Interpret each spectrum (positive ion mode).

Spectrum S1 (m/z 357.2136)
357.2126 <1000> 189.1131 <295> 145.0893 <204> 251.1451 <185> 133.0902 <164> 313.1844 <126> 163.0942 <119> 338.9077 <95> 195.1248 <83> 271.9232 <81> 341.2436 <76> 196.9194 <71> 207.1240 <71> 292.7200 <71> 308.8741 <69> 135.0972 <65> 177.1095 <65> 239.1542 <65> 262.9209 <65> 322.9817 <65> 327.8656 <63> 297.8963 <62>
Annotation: Best ion formula, uncertain: C15H33O9+. This scan alone may not settle the call. Elutes at 2.2 min.

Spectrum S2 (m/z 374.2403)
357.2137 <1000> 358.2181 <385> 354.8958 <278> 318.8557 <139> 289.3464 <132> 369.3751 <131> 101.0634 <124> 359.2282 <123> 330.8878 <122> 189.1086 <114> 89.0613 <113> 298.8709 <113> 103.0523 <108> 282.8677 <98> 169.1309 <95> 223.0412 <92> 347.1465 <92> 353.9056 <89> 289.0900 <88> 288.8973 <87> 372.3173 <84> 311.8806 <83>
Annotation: The ion is C15H36NO9+. This scan alone may not settle the call. Elutes at 2.2 min.

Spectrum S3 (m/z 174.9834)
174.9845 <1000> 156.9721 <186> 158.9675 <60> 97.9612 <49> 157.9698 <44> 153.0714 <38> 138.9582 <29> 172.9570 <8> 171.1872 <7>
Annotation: Likely inorganic or metal-containing ion. Confidence 0.80. Elutes at 2.3 min.

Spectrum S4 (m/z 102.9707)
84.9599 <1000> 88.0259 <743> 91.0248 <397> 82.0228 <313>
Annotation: Likely inorganic or metal-containing ion. This scan alone may not settle the call. Confidence 0.77. Elutes at 2.4 min.

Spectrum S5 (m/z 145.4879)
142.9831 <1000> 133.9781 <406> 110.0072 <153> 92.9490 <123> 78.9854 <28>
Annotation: Likely inorganic or metal-containing ion. This scan alone may not settle the call. Confidence 0.74. Elutes at 2.4 min.

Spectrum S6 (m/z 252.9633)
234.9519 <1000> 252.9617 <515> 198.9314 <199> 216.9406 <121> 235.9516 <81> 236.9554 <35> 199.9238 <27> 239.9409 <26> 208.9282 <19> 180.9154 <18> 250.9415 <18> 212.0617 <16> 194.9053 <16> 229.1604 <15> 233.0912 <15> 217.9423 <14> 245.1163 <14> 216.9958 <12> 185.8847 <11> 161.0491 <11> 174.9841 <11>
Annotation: Likely inorganic or metal-containing ion. Confidence 0.80. Elutes at 2.5 min.

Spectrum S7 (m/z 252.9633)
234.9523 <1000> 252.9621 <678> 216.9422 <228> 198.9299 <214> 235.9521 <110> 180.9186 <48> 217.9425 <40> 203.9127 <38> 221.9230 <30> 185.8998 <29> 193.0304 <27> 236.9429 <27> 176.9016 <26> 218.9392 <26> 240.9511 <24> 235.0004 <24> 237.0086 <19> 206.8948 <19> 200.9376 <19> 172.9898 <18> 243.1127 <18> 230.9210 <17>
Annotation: Likely inorganic or metal-containing ion. Confidence 0.80. Elutes at 2.6 min.

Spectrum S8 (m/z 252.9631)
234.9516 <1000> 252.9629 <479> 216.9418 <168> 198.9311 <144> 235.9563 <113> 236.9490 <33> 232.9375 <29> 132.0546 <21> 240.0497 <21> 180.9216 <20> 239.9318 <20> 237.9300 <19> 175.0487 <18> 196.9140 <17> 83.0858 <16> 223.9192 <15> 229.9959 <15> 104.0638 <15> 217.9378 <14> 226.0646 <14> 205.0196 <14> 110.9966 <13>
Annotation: Likely inorganic or metal-containing ion. Confidence 0.80. Elutes at 2.7 min.

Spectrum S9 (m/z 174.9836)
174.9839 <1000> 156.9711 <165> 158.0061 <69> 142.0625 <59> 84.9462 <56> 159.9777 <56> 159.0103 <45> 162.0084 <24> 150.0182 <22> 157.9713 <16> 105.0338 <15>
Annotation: Likely inorganic or metal-containing ion. This scan alone may not settle the call. Confidence 0.78. Elutes at 2.8 min.

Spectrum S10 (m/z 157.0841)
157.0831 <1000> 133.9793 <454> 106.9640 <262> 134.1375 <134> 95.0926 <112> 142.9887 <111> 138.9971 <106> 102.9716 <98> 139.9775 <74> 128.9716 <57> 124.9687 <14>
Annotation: Likely inorganic or metal-containing ion. Confidence 0.80. Elutes at 2.8 min.

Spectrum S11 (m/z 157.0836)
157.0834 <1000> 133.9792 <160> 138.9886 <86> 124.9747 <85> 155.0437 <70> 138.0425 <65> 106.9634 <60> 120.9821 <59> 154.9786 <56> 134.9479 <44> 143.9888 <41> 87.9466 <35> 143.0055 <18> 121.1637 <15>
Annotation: Best ion formula, uncertain: C6H14NaO3+. This scan alone may not settle the call. Elutes at 2.8 min.

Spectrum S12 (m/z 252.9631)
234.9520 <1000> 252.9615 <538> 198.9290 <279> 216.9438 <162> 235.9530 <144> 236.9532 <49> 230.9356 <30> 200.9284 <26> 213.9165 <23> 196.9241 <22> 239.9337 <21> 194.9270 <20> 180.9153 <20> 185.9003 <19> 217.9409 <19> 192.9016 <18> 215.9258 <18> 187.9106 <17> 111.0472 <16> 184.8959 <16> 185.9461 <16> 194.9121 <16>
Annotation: Likely inorganic or metal-containing ion. Confidence 0.80. Elutes at 2.9 min.

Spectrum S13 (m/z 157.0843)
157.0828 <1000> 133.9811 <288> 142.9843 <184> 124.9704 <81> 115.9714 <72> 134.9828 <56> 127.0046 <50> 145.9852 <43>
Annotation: Likely inorganic or metal-containing ion. Confidence 0.80. Elutes at 3.0 min.

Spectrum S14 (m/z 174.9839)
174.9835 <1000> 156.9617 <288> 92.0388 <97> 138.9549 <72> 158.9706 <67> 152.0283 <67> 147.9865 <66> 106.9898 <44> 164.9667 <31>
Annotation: Likely inorganic or metal-containing ion. This scan alone may not settle the call. Confidence 0.78. Elutes at 3.0 min.

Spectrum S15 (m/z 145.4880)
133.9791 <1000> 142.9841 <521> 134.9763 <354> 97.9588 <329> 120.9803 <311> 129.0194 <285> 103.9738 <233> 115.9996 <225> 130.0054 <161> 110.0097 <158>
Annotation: Likely inorganic or metal-containing ion. This scan alone may not settle the call. Confidence 0.65. Elutes at 3.0 min.

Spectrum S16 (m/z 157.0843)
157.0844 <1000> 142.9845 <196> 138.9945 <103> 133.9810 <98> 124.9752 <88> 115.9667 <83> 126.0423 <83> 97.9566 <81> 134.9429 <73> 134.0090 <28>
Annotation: Likely inorganic or metal-containing ion. This scan alone may not settle the call. Confidence 0.78. Elutes at 3.0 min.

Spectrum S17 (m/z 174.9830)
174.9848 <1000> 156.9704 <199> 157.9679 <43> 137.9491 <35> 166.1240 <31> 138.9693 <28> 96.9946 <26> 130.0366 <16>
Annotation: Likely inorganic or metal-containing ion. This scan alone may not settle the call. Confidence 0.77. Elutes at 3.1 min.

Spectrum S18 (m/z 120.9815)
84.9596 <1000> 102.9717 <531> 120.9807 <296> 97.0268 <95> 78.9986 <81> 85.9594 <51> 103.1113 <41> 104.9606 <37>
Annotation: Likely inorganic or metal-containing ion. This scan alone may not settle the call. Confidence 0.76. Elutes at 3.1 min.

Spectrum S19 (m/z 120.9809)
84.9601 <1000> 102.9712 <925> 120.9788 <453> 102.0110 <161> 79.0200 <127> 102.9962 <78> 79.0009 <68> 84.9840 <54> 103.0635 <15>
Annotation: Likely inorganic or metal-containing ion. This scan alone may not settle the call. Confidence 0.76. Elutes at 3.1 min.

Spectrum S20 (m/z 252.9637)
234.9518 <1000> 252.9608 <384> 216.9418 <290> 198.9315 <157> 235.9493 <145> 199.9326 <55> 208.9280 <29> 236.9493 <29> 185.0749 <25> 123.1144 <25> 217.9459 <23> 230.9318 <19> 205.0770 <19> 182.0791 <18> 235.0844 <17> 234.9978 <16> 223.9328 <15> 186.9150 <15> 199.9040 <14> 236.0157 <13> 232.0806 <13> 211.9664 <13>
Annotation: Likely inorganic or metal-containing ion. Confidence 0.80. Elutes at 3.2 min.

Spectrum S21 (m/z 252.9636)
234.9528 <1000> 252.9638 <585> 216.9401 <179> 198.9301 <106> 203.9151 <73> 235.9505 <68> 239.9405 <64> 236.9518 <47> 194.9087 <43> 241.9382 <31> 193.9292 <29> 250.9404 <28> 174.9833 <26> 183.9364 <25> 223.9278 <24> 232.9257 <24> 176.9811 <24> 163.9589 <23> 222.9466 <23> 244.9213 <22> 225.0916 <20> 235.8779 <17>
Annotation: Likely inorganic or metal-containing ion. Confidence 0.80. Elutes at 4.0 min.

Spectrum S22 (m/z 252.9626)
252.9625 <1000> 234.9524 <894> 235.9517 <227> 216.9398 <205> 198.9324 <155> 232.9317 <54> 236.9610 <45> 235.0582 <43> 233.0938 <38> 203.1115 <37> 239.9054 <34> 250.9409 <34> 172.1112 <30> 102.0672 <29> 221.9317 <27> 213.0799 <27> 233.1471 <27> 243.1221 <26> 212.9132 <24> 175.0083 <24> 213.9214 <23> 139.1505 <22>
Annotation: Likely inorganic or metal-containing ion. Confidence 0.80. Elutes at 4.2 min.

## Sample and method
Source: Homo sapiens
Acquired on: maXis
Sample metadata: material: facial skin swab; clinical group: healthy; method: C18 reverse phase, ESI positive, maXis; extract: ethanol-water 1:1
Project: Shiseido skin samples
